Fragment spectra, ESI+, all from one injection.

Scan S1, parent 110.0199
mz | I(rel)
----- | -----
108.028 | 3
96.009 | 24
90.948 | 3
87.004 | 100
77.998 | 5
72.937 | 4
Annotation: Reads as magnesium adduct ion (MgC2H4N3O+). Confidence 0.92. Observed at 13.8 min.

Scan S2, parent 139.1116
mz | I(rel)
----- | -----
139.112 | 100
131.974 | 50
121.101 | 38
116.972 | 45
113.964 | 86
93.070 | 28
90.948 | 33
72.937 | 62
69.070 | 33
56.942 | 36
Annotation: Best ion formula, uncertain: C9H15O+. Observed at 13.6 min.

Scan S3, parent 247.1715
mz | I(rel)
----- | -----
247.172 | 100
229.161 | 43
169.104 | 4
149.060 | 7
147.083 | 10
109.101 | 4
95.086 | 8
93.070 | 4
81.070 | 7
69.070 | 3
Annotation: Ranked ion formulas (unconfirmed): C13H27O2S+ (83% of fragment height). Top candidate: [M+H]+ of C13H26O2S. Assuming C13H27O2S+: fragment formulas: 229.161 C13H25OS+, 169.104 C10H17S+, 147.083 C7H15OS+, 109.101 C8H13+, 95.086 C7H11+, 93.070 C7H9+, 81.070 C6H9+, 69.070 C5H9+. Neutral losses: H2O to 229.161. Observed at 13.6 min.

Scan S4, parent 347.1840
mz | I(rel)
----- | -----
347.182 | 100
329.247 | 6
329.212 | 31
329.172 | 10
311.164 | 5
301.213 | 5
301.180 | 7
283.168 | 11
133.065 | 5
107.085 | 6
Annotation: Neutral losses: 2 H2O to 311.164, CH2O2 + H2O to 283.168. Fragments with one fitting formula: 107.085 C8H11+. Observed at 13.6 min.

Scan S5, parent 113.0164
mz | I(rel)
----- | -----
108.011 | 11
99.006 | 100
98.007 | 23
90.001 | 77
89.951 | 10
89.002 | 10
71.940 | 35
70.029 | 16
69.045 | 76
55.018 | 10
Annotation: Unknown. Observed at 14.0 min.

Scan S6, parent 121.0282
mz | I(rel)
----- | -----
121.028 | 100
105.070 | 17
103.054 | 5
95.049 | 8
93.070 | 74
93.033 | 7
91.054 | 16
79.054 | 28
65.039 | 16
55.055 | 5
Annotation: The ion is C7H5O2+. Observed at 13.6 min.

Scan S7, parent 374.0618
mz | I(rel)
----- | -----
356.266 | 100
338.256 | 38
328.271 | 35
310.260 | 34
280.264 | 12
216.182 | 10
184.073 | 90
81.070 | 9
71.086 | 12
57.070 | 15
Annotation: Fragments with one fitting formula: 81.070 C6H9+, 71.086 C5H11+, 57.070 C4H9+. Observed at 13.9 min.

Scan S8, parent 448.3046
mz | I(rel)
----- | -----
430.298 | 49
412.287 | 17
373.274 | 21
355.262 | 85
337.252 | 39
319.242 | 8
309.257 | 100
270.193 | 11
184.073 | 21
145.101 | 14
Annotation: Neutral losses: C2H5NO2 to 373.274. Fragments with one fitting formula: 145.101 C11H13+. Observed at 13.6 min.

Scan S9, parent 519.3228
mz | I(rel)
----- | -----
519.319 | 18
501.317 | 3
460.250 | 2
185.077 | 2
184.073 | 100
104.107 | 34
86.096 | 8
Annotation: Best ion formula, uncertain: C24H50NNaO7P+. The selected precursor is its M+1 isotope peak. Confidence 0.52. Observed at 13.5 min.

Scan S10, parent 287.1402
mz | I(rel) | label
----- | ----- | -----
269.190 | 38 | 
269.153 | 13 | 
251.180 | 11 | 
231.078 | 47 | C10H16O4P+ loss of C4H8
189.127 | 24 | C13H17O+ loss of CH7O3P
175.112 | 19 | C12H15O+
175.015 | 100 | C6H8O4P+
149.096 | 14 | C10H13O+
81.070 | 14 | C6H9+
57.070 | 18 | C4H9+
Annotation: C14H24O4P+; most likely C14H23O4P as [M+H]+. No structure assigned. A better scan would help confirm this. Confidence 0.90. Observed at 13.6 min.
Ranked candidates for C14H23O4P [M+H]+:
- (2,4-ditert-butylphenyl) dihydrogen phosphate, CC(C)(C)c1ccc(OP(=O)(O)O)c(C(C)(C)C)c1 (0.30)
- (3,5-ditert-butylphenyl) dihydrogen phosphate, CC(C)(C)c1cc(OP(=O)(O)O)cc(C(C)(C)C)c1 (0.18)
- not listed (0.52)

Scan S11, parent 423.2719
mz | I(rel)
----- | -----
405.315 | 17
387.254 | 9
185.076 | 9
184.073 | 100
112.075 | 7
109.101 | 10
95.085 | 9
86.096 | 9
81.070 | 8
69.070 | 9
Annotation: Ranked ion formulas (unconfirmed): C24H39O6+ (65% of fragment height). Assuming C24H39O6+: peaks explained: 387.254 C24H35O4+, 109.101 C8H13+, 95.085 C7H11+, 81.070 C6H9+, 69.070 C5H9+. Observed at 13.7 min.

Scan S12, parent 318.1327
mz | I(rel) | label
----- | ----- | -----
318.133 | 35 | precursor
300.123 | 3 | 
277.141 | 37 | 
205.049 | 100 | C11H9O4+
196.097 | 16 | C10H14NO3+
187.039 | 2 | 
177.054 | 3 | 
168.102 | 10 | C9H14NO2+
112.076 | 20 | C6H10NO+
86.096 | 11 | C5H12N+
Annotation: Tentatively Piperodione, O=C(CCC(=O)c1ccc2c(c1)OCO2)C(=O)N1CCCCC1 (C17H19NO5, [M+H]+). Confidence 0.70. Observed at 13.8 min.
Ranked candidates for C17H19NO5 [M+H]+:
- Piperodione, O=C(CCC(=O)c1ccc2c(c1)OCO2)C(=O)N1CCCCC1 (0.70)
- not listed (0.30)

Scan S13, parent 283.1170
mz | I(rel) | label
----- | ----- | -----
265.158 | 6 | 
255.174 | 5 | 
241.122 | 9 | 
237.164 | 13 | 
223.111 | 4 | 
137.060 | 4 | 
119.049 | 100 | C8H7O+
111.044 | 5 | C6H7O2+
81.033 | 4 | C5H5O+
69.034 | 4 | C4H5O+
Annotation: C14H19O6+; most likely C14H18O6 as [M+H]+. No structure assigned. Confidence 0.82. Observed at 13.6 min.

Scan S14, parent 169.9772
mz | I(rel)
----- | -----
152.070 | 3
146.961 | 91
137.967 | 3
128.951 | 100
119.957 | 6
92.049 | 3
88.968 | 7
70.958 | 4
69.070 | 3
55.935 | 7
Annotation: Likely inorganic or metal-containing ion. Confidence 0.80. Observed at 13.6 min.

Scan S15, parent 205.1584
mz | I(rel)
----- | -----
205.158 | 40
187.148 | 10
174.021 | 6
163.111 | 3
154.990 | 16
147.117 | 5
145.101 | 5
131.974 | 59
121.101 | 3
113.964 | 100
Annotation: The ion is C14H21O+. Some main peaks are unassigned, so the spectrum may be mixed. Observed at 13.7 min.

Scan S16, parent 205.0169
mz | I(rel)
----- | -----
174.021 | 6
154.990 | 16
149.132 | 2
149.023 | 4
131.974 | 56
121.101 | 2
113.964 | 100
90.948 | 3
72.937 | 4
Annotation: Likely inorganic or metal-containing ion. Confidence 0.80. Observed at 13.9 min.

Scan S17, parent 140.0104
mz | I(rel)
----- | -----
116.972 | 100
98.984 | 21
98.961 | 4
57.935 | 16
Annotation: Likely inorganic or metal-containing ion. Confidence 0.80. Observed at 14.0 min.

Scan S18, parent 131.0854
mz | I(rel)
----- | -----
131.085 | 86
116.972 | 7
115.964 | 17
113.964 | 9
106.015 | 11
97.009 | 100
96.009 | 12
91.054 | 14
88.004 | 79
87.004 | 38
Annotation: Best ion formula, uncertain: C10H11+. Some main peaks are unassigned, so the spectrum may be mixed. Observed at 13.7 min.

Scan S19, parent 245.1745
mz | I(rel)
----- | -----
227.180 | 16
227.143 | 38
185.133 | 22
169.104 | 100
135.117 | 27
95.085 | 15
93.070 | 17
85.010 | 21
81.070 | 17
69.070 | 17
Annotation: Best ion formula, uncertain: C13H25O4+. The call may need more than this one scan. Observed at 13.6 min.

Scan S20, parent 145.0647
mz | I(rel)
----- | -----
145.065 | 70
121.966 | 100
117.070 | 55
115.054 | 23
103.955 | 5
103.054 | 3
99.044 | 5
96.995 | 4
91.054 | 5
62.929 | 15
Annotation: The ion is C10H9O+. Possibly formed in the source. Observed at 13.8 min.

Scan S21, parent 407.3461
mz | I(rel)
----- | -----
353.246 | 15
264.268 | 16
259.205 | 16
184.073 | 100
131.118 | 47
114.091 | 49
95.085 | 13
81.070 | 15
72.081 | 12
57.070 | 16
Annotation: Fragments with one fitting formula: 131.118 C6H15N2O+, 114.091 C6H12NO+, 95.085 C7H11+, 81.070 C6H9+, 72.081 C4H10N+, 57.070 C4H9+. Observed at 13.9 min.

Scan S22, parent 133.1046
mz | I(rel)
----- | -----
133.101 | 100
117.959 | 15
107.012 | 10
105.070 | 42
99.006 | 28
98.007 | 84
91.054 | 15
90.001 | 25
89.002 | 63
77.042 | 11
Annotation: Neutral losses: C4H8 to 77.042. Observed at 13.9 min.

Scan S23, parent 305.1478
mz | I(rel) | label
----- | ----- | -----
305.147 | 100 | precursor
287.198 | 5 | 
287.163 | 6 | 
259.168 | 3 | 
249.086 | 17 | C8H19NaO5P+ loss of C4H8
193.024 | 3 | C4H11NaO5P+
151.075 | 3 | C9H11O2+
133.101 | 2 | C10H13+
109.101 | 2 | C8H13+
95.085 | 3 | C7H11+
Annotation: Best ion formula, uncertain: C12H27NaO5P+. A better scan would help confirm this. Confidence 0.83. Observed at 13.7 min.
Ranked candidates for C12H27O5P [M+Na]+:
- dibutyl 3-hydroxybutyl phosphate, CCCCOP(=O)(OCCCC)OCCC(C)O (0.08)
- CC(C)COP(=O)(OCC(C)C)OCC(C)(C)O (in silico) (0.05)
- CC(C)COP(=O)(OCC(C)C)OCC(C)CO (in silico) (0.04)
- not listed (0.83)

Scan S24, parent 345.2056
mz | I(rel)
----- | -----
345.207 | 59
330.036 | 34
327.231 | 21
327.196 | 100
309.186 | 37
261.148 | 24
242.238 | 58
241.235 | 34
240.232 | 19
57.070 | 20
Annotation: The ion is C21H29O4+. Observed at 13.5 min.

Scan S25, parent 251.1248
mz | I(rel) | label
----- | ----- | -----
251.125 | 100 | precursor
233.153 | 26 | 
215.143 | 8 | 
207.135 | 23 | C11H20NaO2+ loss of CO2
205.159 | 8 | 
159.116 | 8 | C12H15+ loss of H5NaO4
135.117 | 7 | C10H15+
135.080 | 27 | C9H11O+
107.085 | 14 | C8H11+
83.049 | 27 | C5H7O+
Annotation: Best ion formula, uncertain: C12H20NaO4+. Confidence 0.69. Observed at 13.7 min.

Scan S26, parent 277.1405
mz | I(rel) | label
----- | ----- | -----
277.141 | 51 | precursor
249.184 | 8 | 
231.174 | 12 | 
203.179 | 7 | 
137.060 | 100 | C8H9O2+
135.117 | 13 | C10H15+
121.101 | 9 | C9H13+
111.044 | 15 | C6H7O2+
107.085 | 7 | C8H11+
81.070 | 8 | C6H9+
Annotation: C14H22NaO4+; most likely C14H22O4 as [M+Na]+. No structure assigned. A better scan would help confirm this. Confidence 0.84. Observed at 13.8 min.

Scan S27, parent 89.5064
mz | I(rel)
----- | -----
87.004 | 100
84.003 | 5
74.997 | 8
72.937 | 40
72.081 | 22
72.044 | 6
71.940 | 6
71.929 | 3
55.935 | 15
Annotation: Unknown. Observed at 13.8 min.

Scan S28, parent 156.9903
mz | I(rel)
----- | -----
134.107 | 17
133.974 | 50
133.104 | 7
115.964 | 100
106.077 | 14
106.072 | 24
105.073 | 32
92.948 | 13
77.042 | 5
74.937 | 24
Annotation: Likely inorganic or metal-containing ion. A better scan would help confirm this. Confidence 0.78. Observed at 13.9 min.

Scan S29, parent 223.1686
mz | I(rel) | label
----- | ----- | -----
223.168 | 100 | precursor
205.159 | 46 | C14H21O+ loss of H2O
187.147 | 49 | C14H19+ loss of 2 H2O
163.148 | 42 | C12H19+ loss of C2H4O2
149.023 | 78 | 
121.101 | 28 | C9H13+
109.101 | 44 | C8H13+
107.085 | 28 | C8H11+
95.085 | 63 | C7H11+
81.070 | 47 | C6H9+
Annotation: The ion is C14H23O2+. Confidence 1.00. Observed at 13.6 min.

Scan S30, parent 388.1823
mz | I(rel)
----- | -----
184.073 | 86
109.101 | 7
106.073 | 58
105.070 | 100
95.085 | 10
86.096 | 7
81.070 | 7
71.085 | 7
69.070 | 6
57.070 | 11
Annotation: Fragments with one fitting formula: 109.101 C8H13+, 105.070 C8H9+, 95.085 C7H11+, 86.096 C5H12N+, 81.070 C6H9+, 71.085 C5H11+, 69.070 C5H9+, 57.070 C4H9+. Observed at 13.9 min.

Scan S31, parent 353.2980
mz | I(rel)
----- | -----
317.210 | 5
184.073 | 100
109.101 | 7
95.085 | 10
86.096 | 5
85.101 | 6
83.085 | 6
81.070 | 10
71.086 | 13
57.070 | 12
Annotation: Fragments with one fitting formula: 109.101 C8H13+, 95.085 C7H11+, 85.101 C6H13+, 83.085 C6H11+, 81.070 C6H9+, 71.086 C5H11+, 57.070 C4H9+. Observed at 13.9 min.

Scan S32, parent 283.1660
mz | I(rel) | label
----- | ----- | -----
283.168 | 5 | precursor
265.195 | 10 | 
227.104 | 8 | C8H20O5P+ loss of C4H8
225.163 | 4 | 
211.109 | 9 | C8H20O4P+ loss of C4H8O
171.041 | 13 | C4H12O5P+
155.047 | 27 | C4H12O4P+
153.031 | 22 | C4H10O4P+
119.049 | 11 | C8H7O+
98.984 | 100 | H4O4P+
Annotation: Best ion formula, uncertain: C12H28O5P+. Another ion of the same compound would help confirm this. Confidence 0.75. Observed at 13.7 min.

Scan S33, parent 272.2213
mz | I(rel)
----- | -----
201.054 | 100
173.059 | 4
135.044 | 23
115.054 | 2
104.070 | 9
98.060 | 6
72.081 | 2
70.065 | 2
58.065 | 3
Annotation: The ion is C15H30NO3+. A better scan would help confirm this. Observed at 13.7 min.

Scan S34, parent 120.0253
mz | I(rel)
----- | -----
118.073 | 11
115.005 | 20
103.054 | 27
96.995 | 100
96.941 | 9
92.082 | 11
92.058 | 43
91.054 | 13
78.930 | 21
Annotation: Not annotated. Observed at 13.8 min.

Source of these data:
Species: Homo sapiens
Extract: wet
Method: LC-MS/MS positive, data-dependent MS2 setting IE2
Treatment: vegan diet
Material: stool
Study: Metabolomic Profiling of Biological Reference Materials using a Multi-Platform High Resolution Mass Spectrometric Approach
Keywords: Metabolomics, Biofluid
